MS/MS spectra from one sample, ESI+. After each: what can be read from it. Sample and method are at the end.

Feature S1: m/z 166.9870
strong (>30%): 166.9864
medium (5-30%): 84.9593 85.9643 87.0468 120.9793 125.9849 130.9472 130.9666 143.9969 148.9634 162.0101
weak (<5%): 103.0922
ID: Reads as inorganic or metal-containing ion. Estimated probability 0.80. tR 1.8 min.

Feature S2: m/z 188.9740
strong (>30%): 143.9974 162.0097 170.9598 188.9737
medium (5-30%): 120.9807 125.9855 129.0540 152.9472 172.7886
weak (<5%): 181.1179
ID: Reads as inorganic or metal-containing ion. This scan alone may not settle the call. Estimated probability 0.78. tR 2.0 min.

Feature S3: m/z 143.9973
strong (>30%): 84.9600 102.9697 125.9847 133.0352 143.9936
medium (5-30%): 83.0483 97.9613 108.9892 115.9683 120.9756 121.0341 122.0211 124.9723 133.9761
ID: Tentative composition C3H8Cl2NO+. This scan alone may not settle the call. tR 2.4 min.

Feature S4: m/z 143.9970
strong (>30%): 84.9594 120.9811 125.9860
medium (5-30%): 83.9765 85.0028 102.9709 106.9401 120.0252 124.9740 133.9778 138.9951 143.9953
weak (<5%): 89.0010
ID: Reads as inorganic or metal-containing ion. Estimated probability 0.80. tR 1.2 min.

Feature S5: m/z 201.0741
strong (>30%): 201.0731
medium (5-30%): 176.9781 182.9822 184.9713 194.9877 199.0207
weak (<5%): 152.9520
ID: Reads as inorganic or metal-containing ion. Estimated probability 0.80. tR 1.5 min.

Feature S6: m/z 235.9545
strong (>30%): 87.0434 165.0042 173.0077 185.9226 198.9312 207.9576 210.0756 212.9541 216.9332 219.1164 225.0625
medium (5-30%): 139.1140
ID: Mass differences fit CO to 207.9576. tR 2.8 min.

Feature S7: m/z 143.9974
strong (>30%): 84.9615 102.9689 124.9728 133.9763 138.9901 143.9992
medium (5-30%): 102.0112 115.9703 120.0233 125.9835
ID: Reads as inorganic or metal-containing ion. Estimated probability 0.80. tR 1.0 min.

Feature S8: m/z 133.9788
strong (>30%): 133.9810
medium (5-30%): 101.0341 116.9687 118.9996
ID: Reads as inorganic or metal-containing ion. This scan alone may not settle the call. Estimated probability 0.68. tR 1.6 min.

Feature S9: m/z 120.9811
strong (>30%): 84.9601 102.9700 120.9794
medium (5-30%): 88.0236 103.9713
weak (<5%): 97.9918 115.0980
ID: Mass differences fit H2O to 102.9700, 2 H2O to 84.9601. tR 2.9 min.

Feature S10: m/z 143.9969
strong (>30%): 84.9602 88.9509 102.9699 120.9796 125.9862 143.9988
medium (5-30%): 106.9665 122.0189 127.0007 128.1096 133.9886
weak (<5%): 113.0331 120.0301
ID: Reads as inorganic or metal-containing ion. Estimated probability 0.80. tR 0.9 min.

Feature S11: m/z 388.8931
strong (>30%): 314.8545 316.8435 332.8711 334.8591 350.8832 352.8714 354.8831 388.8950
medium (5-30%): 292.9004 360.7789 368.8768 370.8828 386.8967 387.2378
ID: Mass differences fit H2O to 370.8828, 2 H2O to 352.8714, 3 H2O to 334.8591. tR 4.7 min.

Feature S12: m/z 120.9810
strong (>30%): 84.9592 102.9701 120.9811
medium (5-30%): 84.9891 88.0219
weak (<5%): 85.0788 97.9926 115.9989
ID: Reads as inorganic or metal-containing ion. This scan alone may not settle the call. Estimated probability 0.73. tR 2.6 min.

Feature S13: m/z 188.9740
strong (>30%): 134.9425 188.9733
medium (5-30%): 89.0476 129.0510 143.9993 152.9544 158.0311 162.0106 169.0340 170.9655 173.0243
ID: Reads as inorganic or metal-containing ion. Estimated probability 0.80. tR 3.1 min.

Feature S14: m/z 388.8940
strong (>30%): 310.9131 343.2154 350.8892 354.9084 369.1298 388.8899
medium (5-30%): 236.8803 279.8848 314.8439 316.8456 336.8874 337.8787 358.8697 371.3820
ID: Mass differences fit H2S to 354.9084. tR 2.7 min.

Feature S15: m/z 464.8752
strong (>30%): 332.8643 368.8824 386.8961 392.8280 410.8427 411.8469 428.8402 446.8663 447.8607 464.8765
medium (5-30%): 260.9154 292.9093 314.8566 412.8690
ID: Mass differences fit H2O to 446.8663, 3 H2O to 410.8427. tR 3.4 min.

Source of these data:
Mass spectrometer: maXis
Run type: blank
Method: C18 reverse phase, ESI positive, maXis
Data set: Shiseido skin samples
Keywords: skin, beauty products
MassIVE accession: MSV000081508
